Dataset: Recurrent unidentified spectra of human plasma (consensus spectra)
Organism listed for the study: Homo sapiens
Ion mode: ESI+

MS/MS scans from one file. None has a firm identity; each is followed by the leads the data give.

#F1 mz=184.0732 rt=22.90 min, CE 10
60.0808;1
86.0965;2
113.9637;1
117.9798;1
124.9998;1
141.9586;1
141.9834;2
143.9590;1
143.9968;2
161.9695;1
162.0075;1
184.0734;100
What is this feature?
Composition C5H15NO4P+; not identified further.

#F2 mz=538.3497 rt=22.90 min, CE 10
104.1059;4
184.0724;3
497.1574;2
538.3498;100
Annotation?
Composition C26H53NO8P+; not identified further.

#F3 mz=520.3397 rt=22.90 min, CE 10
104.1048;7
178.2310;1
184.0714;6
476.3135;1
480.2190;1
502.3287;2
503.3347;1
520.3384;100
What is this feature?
Composition C26H51NO7P+; not identified further.
